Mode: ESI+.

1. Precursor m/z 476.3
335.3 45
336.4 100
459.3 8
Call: Tentative composition C23H43NO7P+. A better scan would help confirm this. Observed at 74.1 min. Collision energy 35.

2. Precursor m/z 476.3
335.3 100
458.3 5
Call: Tentative composition C23H43NO7P+. A better scan would help confirm this. Observed at 74.5 min. Collision energy 35.

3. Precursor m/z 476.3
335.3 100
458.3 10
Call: Tentative composition C23H43NO7P+. A better scan would help confirm this. Estimated probability 0.69. Observed at 74.5 min. Collision energy 35.

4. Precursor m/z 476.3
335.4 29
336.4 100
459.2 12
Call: Tentative composition C23H43NO7P+. A better scan would help confirm this. Observed at 74.5 min. Collision energy 35.

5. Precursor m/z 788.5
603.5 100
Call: Tentative composition C42H79NO10P+. A better scan would help confirm this. Estimated probability 0.74. Observed at 75.0 min. Collision energy 35.

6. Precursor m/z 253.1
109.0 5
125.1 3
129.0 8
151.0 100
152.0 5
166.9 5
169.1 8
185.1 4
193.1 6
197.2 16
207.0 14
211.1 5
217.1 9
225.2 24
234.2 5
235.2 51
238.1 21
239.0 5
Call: Tentative composition C16H13O3+. A better scan would help confirm this. Observed at 77.0 min. Collision energy 35.

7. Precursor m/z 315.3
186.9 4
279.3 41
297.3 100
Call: Tentative composition C18H35O4+. A better scan would help confirm this. Observed at 77.8 min. Collision energy 35.

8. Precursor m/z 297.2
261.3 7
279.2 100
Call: Tentative composition C18H33O3+. Another ion of the same compound would help confirm this. Observed at 77.9 min. Collision energy 35.

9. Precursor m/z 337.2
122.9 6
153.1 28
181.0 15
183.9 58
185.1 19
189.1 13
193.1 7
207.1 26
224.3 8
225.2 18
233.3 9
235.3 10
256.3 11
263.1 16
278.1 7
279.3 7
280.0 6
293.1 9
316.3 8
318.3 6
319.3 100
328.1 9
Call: Tentative composition C18H34NaO4+. Another ion of the same compound would help confirm this. Observed at 77.9 min. Collision energy 35.

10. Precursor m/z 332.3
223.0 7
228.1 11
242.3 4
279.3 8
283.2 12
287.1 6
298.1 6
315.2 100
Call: Tentative composition C18H38NO4+. Another ion of the same compound would help confirm this. Observed at 77.9 min. Collision energy 35.

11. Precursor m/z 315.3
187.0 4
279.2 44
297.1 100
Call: Tentative composition C18H35O4+. A better scan would help confirm this. Observed at 78.1 min. Collision energy 35.

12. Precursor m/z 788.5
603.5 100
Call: Tentative composition C42H79NO10P+. A better scan would help confirm this. Estimated probability 0.89. Observed at 78.4 min. Collision energy 35.

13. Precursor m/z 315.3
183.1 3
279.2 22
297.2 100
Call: Tentative composition C18H35O4+. Another ion of the same compound would help confirm this. Observed at 78.6 min. Collision energy 35.

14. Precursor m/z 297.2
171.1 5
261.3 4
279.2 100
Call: Tentative composition C18H33O3+. A better scan would help confirm this. Observed at 78.8 min. Collision energy 35.

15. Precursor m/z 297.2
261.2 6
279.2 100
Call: Tentative composition C18H33O3+. A better scan would help confirm this. Observed at 79.2 min. Collision energy 35.

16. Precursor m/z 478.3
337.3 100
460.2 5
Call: Tentative composition C23H45NO7P+. Estimated probability 0.65. Observed at 79.3 min. Collision energy 35.

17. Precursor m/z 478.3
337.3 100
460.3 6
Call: Tentative composition C23H45NO7P+. A better scan would help confirm this. Estimated probability 0.70. Observed at 79.3 min. Collision energy 35.

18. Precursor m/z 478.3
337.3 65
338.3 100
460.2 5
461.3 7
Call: A weak lead: LPE 18:2, C23H44NO7P, [M+H]+. A better scan would help confirm this. Estimated probability 0.67. Observed at 79.3 min. Collision energy 35.

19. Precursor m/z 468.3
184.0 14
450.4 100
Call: Tentative composition C22H47NO7P+. A better scan would help confirm this. Observed at 79.8 min. Collision energy 35.

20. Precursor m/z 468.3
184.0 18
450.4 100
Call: Tentative composition C22H47NO7P+. A better scan would help confirm this. Observed at 79.8 min. Collision energy 35.

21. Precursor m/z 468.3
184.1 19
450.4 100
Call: Composition C22H47NO7P+; not identified further. Observed at 79.9 min. Collision energy 35.

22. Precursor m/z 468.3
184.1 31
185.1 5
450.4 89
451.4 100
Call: Tentative composition C22H47NO7P+. A better scan would help confirm this. Observed at 79.9 min. Collision energy 35.

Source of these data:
Listed for the study as a whole: food metagenome, blank sample
Acquired on: LTQ-FT (Thermo Fisher Scientific)
Run details: organism: food metagenome; food: Bread
Dataset: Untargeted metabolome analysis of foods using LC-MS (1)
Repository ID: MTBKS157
